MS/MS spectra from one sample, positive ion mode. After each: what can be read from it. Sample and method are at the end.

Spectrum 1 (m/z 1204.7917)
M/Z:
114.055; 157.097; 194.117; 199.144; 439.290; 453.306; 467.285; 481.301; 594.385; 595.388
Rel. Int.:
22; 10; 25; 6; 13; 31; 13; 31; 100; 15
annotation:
C5H8NO2+; C7H13N2O2+; C11H16NO2+; C10H19N2O2+; -; -; -; -; -; -
Interpretation: C60H106N11O14+; most likely C30H51N5O7 as [2M+NH4]+. No structure assigned. This ion alone may not settle the call. Confidence 0.73. Retention time: 5.5 min.

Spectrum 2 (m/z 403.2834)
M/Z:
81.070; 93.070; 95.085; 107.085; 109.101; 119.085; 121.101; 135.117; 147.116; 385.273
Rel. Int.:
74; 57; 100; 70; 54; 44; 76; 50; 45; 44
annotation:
C6H9+; C7H9+; C7H11+; C8H11+; C8H13+; C9H11+; C9H13+; C10H15+; C11H15+; C25H37O3+ (loss of H2O)
Interpretation: [M+H]+ of C25H38O4; best candidate, uncertain: terpestacin, CC1=CCC2(C)C(=O)C(O)=C(C(C)CO)C2CC=C(C)C(O)CCC(C)=CCC1. Confidence 0.51. Retention time: 5.5 min.
Ranked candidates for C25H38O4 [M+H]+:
  51% terpestacin, CC1=CCC2(C)C(=O)C(O)=C(C(C)CO)C2CC=C(C)C(O)CCC(C)=CCC1
  49% none of these

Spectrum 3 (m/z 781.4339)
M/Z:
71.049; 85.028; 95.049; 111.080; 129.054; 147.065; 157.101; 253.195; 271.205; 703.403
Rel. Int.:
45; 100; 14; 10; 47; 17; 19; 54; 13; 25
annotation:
C4H7O+; C4H5O2+; C6H7O+; C7H11O+; C6H9O3+; C6H11O4+; C12H13+; C19H25+; C19H27O+; C39H59O11+ (loss of C2H6O3)
Interpretation: C41H65O14+; most likely C41H64O14 as [M+H]+. No structure assigned. Confidence 0.78. Retention time: 5.6 min.

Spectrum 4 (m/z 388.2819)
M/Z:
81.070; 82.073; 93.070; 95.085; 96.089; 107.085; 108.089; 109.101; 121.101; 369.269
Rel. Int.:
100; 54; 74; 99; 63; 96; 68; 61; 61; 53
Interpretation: By mass alone: 121.101 C9H13+, 109.101 C8H13+, 107.085 C8H11+, 95.085 C7H11+, 93.070 C7H9+, 81.070 C6H9+. Retention time: 5.6 min.

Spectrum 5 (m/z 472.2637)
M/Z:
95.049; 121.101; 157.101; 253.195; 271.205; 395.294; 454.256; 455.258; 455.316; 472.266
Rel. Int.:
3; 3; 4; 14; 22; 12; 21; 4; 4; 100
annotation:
C6H7O+; C9H13+; C12H13+; C19H25+; C19H27O+; -; C25H37NNaO5+ (loss of H2O); -; -; C25H39NNaO6+ (precursor)
Interpretation: C25H39NNaO6+; most likely C25H39NO6 as [M+Na]+. No structure assigned. Confidence 0.76. Retention time: 5.6 min.

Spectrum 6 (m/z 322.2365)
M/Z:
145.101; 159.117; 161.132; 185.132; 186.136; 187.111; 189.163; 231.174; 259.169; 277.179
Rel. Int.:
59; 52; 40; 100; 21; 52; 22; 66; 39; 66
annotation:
C11H13+ (loss of C8H19NO3); C12H15+ (loss of C7H17NO3); C12H17+ (loss of C7H15NO3); -; -; -; C14H21+ (loss of C5H11NO3); C16H23O+ (loss of C3H9NO2); C17H23O2+ (loss of C2H9NO); C17H25O3+ (loss of C2H7N)
Interpretation: Tentative composition C19H32NO3+. Confidence 0.81. Retention time: 5.6 min.

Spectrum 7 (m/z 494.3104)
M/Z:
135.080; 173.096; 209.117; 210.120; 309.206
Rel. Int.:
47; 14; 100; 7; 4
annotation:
C9H11O+; C12H13O+; C12H17O3+ (*C(C)(C)c1ccc(OCC(O)CO)cc1); -; -
Interpretation: [M+NH4]+ of C27H40O7, probably CCCCOCCOCC(O)COc1ccc(C(C)(C)c2ccc(OCC(O)CO)cc2)cc1. Likely class: Benzene and substituted derivatives. Confidence 0.78. Retention time: 5.6 min.
Ranked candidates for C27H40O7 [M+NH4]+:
  78% CCCCOCCOCC(O)COc1ccc(C(C)(C)c2ccc(OCC(O)CO)cc2)cc1
  22% none of these

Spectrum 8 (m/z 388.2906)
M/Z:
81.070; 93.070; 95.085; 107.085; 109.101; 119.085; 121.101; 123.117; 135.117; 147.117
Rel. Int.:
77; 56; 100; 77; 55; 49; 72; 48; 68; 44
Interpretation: Tentative composition C25H39O3+. What was isolated is the M+1 isotope of that ion. Confidence 0.74. Retention time: 5.7 min.

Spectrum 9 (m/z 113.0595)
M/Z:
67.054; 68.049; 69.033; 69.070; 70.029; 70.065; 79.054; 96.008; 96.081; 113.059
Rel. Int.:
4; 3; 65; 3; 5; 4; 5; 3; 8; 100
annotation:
C5H7+ (loss of CH2O2); -; C4H5O+ (loss of C2H4O); C5H9+ (loss of CO2); -; -; -; -; -; C6H9O2+ (precursor)
Interpretation: [M+H-H2O]+ of C6H10O3; best candidate, uncertain: (Hydroxyethyl)methacrylate, C=C(C)C(=O)OCCO. Confidence 0.67. Retention time: 5.7 min.
Ranked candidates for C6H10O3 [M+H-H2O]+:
  67% (Hydroxyethyl)methacrylate, C=C(C)C(=O)OCCO
  33% none of these

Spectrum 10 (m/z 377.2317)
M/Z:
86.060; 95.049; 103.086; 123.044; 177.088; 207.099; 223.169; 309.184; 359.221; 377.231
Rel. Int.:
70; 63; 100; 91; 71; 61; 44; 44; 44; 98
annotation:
-; C6H7O+; -; C7H7O2+; -; -; C14H23O2+ (loss of C8H10O3); C21H25O2+ (loss of CH8O3); C22H31O4+ (loss of H2O); C22H33O5+ (precursor)
Interpretation: C22H33O5+; most likely C22H32O5 as [M+H]+. No structure assigned. Confidence 0.82. Retention time: 5.7 min.

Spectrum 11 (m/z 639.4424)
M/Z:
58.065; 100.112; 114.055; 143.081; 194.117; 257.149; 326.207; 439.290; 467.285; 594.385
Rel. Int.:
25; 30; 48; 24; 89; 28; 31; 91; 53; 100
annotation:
C3H8N+; C6H14N+; C5H8NO2+; C6H11N2O2+; C11H16NO2+; C12H21N2O4+; C16H28N3O4+; C22H39N4O5+; C23H39N4O6+ (loss of C9H20N2O); C30H52N5O7+ (loss of C2H7N)
Interpretation: [M+NH4]+ of C32H55N5O7; a weak lead is Homodestcardin, CCC(C)C1NC(=O)C2C(C)CCN2C(=O)C(CC(C)C)OC(=O)CCNC(=O)C(C)N(C)C(=O)C(C(C)CC)N(C)C1=O or something close to it. Confidence 0.50. Retention time: 5.7 min.

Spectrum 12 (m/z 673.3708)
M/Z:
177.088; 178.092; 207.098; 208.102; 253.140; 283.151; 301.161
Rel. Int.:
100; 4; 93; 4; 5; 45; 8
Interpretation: Formula candidates: C39H54NaO8+ (91% of fragment height). Retention time: 5.7 min.

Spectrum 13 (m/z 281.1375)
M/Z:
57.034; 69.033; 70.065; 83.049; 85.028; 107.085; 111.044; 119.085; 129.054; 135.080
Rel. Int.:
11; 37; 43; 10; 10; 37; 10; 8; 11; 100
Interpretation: Mass differences fit C6H10O4 to 135.080. By mass alone: 135.080 C9H11O+, 129.054 C6H9O3+, 119.085 C9H11+, 111.044 C6H7O2+, 107.085 C8H11+, 85.028 C4H5O2+, 83.049 C5H7O+, 70.065 C4H8N+, 69.033 C4H5O+, 57.034 C3H5O+. Retention time: 5.7 min.

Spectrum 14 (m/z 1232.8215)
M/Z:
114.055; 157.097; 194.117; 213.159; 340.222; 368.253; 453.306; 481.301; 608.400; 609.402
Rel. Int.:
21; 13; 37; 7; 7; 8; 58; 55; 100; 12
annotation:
C5H8NO2+; C7H13N2O2+; C11H16NO2+; C11H21N2O2+; C17H30N3O4+; C19H34N3O4+; -; -; -; -
Interpretation: C62H110N11O14+; most likely C31H53N5O7 as [2M+NH4]+. No structure assigned. Likely class: Peptidomimetics. This ion alone may not settle the call. Confidence 0.92. Retention time: 5.8 min.

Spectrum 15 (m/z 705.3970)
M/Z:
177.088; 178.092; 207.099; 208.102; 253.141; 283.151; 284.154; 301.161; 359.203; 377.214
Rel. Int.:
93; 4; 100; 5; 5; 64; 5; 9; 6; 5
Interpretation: Formula candidates: C40H58NaO9+ (92% of fragment height). Retention time: 5.8 min.

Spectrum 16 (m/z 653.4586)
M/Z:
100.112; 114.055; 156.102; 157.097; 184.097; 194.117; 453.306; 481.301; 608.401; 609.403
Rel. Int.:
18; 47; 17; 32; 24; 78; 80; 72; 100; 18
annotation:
C6H14N+; C5H8NO2+; C8H14NO2+; C7H13N2O2+; C9H14NO3+; C11H16NO2+; C23H41N4O5+; C24H41N4O6+ (loss of C9H20N2O); C31H54N5O7+ (loss of C2H7N); -
Interpretation: Tentative composition C33H61N6O7+. Confidence 0.55. Retention time: 5.8 min.

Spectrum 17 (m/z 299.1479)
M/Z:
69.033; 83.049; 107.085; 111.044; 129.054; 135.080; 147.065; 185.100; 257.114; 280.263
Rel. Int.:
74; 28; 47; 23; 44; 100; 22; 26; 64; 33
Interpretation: By mass alone: 147.065 C6H11O4+, 135.080 C9H11O+, 129.054 C6H9O3+, 111.044 C6H7O2+, 107.085 C8H11+, 83.049 C5H7O+, 69.033 C4H5O+. Retention time: 5.8 min.

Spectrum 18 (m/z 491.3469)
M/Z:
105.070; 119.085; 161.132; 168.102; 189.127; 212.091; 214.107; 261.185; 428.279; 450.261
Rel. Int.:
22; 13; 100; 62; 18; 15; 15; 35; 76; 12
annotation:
C8H9+; C9H11+; C12H17+; C9H14NO2+; C13H17O+; C10H14NO4+; C10H16NO4+; C17H25O2+; C26H38NO4+ (loss of C2H9NO); -
Interpretation: Tentative composition C28H47N2O5+. Confidence 0.77. Retention time: 5.8 min.

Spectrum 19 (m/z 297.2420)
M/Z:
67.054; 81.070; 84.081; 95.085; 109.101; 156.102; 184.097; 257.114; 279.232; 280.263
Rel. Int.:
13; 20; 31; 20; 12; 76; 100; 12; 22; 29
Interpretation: Mass differences fit H2O to 279.232. By mass alone: 109.101 C8H13+, 95.085 C7H11+, 84.081 C5H10N+, 81.070 C6H9+, 67.054 C5H7+. Retention time: 5.8 min.

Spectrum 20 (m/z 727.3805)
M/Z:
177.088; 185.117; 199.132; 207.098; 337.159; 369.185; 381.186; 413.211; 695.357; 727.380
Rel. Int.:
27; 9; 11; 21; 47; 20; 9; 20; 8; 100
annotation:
-; C10H17O3+; C11H19O3+; -; -; -; -; -; C26H48N12NaO9+ (loss of CH4O); C27H52N12NaO10+ (precursor)
Interpretation: Tentative composition C27H52N12NaO10+. Confidence 0.52. Retention time: 5.8 min.
Ranked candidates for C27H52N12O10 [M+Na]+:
  46% COCN(COC)c1nc(N(COC)COC)nc(N(COC)CN(COC)c2nc(N(COC)COC)nc(N(COC)COC)n2)n1
  54% none of these

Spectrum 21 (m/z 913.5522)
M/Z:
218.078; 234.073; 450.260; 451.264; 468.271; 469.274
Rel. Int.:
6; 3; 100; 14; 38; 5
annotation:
C10H13NNaO3+; -; C26H37NNaO4+; -; C26H39NNaO5+; -
Interpretation: Tentative composition C52H78N2NaO10+. Confidence 0.83. Retention time: 5.8 min.

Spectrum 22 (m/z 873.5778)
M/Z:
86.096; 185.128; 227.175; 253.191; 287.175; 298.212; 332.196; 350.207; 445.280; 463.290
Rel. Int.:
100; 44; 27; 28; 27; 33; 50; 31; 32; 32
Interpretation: By mass alone: 86.096 C5H12N+. Retention time: 5.8 min.

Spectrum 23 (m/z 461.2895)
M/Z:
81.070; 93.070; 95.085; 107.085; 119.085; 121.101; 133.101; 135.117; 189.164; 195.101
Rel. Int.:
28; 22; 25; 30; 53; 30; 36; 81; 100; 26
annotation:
C6H9+; C7H9+; C7H11+; C8H11+; C9H11+; C9H13+; C10H13+; C10H15+; C14H21+; C11H15O3+
Interpretation: C27H41O6+; most likely C27H40O6 as [M+H]+. No structure assigned. Confidence 0.71. Retention time: 5.9 min.

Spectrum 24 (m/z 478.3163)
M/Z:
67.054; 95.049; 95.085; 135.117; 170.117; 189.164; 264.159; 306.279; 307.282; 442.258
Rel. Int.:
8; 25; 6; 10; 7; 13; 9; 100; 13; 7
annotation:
C5H7+; C6H7O+; C7H11+; C10H15+; C9H16NO2+; C14H21+; C15H22NO3+; C20H36NO+ (loss of C7H8O5); -; -
Interpretation: Tentative composition C27H44NO6+. Confidence 0.59. Retention time: 5.9 min.

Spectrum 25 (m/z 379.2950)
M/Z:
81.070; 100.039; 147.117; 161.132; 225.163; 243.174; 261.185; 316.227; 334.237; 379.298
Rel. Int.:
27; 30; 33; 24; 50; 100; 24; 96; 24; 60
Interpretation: Mass differences fit C2H7N to 334.237. By mass alone: 161.132 C12H17+, 147.117 C11H15+, 100.039 C4H6NO2+, 81.070 C6H9+. Formula candidates: C22H39N2O3+ (76% of fragment height). Retention time: 5.9 min.

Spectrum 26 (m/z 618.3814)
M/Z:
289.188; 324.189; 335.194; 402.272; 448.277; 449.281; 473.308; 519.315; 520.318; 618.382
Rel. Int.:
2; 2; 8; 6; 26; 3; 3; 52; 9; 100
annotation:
C15H26N2NaO2+; C14H27N3NaO4+; C16H28N2NaO4+; -; -; -; C24H42N4NaO4+ (loss of C6H11NO3); C25H44N4NaO6+ (loss of C5H9NO); -; C30H53N5NaO7+ (precursor)
Interpretation: C30H53N5NaO7+; most likely C30H53N5O7 as [M+Na]+. No structure assigned. Likely class: Peptidomimetics. Confidence 0.79. Retention time: 6.0 min.
Ranked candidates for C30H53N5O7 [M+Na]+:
  18% Isariin B, CCCCCCC1CC(=O)NCC(=O)NC(C(C)C)C(=O)NC(CC(C)C)C(=O)NC(C)C(=O)NC(C(C)C)C(=O)O1
  10% CCCCC(C)C1CC(=O)NCC(=O)NC(C(C)C)C(=O)NC(CC(C)C)C(=O)NC(C)C(=O)NC(C(C)C)C(=O)O1
  72% none of these

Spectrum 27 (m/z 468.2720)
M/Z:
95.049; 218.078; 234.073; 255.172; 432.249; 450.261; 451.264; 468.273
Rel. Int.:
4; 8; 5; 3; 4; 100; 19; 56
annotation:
-; C10H13NNaO3+; C10H13NNaO4+; -; -; C26H37NNaO4+ (loss of H2O); -; C26H39NNaO5+ (precursor)
Interpretation: C26H39NNaO5+; most likely C26H39NO5 as [M+Na]+. No structure assigned. Confidence 0.86. Retention time: 6.0 min.

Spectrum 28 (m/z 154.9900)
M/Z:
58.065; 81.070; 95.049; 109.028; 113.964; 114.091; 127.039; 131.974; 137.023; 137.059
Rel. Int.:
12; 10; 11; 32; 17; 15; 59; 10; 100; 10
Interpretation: Reads as iron adduct ion (FeC4H7N2O+). A better scan would help confirm this. Confidence 0.91. Retention time: 6.0 min.

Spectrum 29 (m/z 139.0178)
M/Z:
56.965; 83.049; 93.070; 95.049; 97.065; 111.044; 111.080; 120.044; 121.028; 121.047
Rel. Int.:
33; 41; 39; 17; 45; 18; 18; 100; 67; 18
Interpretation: Reads as calcium adduct ion (CaC4H7N2O+). A better scan would help confirm this. Confidence 0.77. Retention time: 6.1 min.

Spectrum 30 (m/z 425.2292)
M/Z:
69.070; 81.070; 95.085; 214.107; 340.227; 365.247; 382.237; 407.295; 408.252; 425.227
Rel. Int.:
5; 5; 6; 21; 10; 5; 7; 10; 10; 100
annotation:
C5H9+; C6H9+; C7H11+; -; -; -; -; -; -; C24H34NaO5+ (precursor)
Interpretation: C24H34NaO5+; most likely C24H34O5 as [M+Na]+. No structure assigned. A better scan would help confirm this. Confidence 0.76. Retention time: 6.1 min.
Ranked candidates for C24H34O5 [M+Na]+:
  14% Gamabufotalin, CC12CCC(O)CC1CCC1C2C(O)CC2(C)C(c3ccc(=O)oc3)CCC12O
  7% Telocinobufagin, CC12CCC(O)CC1(O)CCC1C2CCC2(C)C(c3ccc(=O)oc3)CCC12O
  79% none of these

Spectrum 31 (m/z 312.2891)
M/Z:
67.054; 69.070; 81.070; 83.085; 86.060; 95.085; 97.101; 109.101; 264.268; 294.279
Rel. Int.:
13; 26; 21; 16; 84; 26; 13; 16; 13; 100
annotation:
C5H7+; C5H9+; C6H9+; C6H11+; C4H8NO+; C7H11+; C7H13+; C8H13+; C18H34N+ (loss of CH4O2); C19H36NO+ (loss of H2O)
Interpretation: A weak lead: SPB 19:2;O2, C19H37NO2, [M+H]+. Confidence 0.88. Retention time: 6.1 min.

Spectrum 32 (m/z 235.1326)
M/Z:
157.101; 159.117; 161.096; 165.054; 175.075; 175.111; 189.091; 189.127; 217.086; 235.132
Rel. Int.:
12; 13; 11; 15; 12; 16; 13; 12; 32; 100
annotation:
C12H13+ (loss of C2H6O3); C12H15+ (loss of C2H4O3); C11H13O+ (loss of C3H6O2); C9H9O3+ (loss of C5H10); C11H11O2+ (loss of C3H8O); C12H15O+ (loss of C2H4O2); C12H13O2+ (loss of C2H6O); C13H17O+ (loss of CH2O2); -; C14H19O3+ (precursor)
Interpretation: Composition C14H19O3+; not identified further. Confidence 0.99. Retention time: 6.1 min.

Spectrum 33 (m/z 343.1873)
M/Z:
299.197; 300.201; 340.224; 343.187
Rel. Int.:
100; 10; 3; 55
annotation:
C18H28NaO2+ (loss of CO2); -; -; C19H28NaO4+ (precursor)
Interpretation: C19H28NaO4+; most likely C19H28O4 as [M+Na]+. No structure assigned. Confidence 0.78. Retention time: 6.1 min.

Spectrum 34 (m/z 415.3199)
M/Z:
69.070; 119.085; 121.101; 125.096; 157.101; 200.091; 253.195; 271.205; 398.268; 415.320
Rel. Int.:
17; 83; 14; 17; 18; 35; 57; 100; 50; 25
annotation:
C5H9+; C9H11+; C9H13+; C8H13O+; C12H13+; -; C19H25+ (loss of C8H18O3); C19H27O+ (loss of C8H16O2); -; C27H43O3+ (precursor)
Interpretation: Likely diosgenin, CC1CCC2(OC1)OC1CC3C4CC=C5CC(O)CCC5(C)C4CCC3(C)C1C2C or a close isomer (C27H42O3, [M+H]+). Confidence 0.74. Retention time: 6.1 min.
Ranked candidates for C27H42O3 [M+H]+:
  22% diosgenin, CC1CCC2(OC1)OC1CC3C4CC=C5CC(O)CCC5(C)C4CCC3(C)C1C2C
  7% CC1CCC2(OC1)OC1CC3C4CC(O)C5CC=CCC5(C)C4CCC3(C)C1C2C
  4% Pseudodiosgenin, CC1=C(CCC(C)CO)OC2CC3C4CC=C5CC(O)CCC5(C)C4CCC3(C)C12
  67% none of these

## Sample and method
Organism or sample type: Alternaria
Acquired on: Q Exactive
Run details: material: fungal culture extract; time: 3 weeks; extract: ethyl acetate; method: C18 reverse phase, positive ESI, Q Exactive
Study: Chemical and Genetic Fungal Diversity
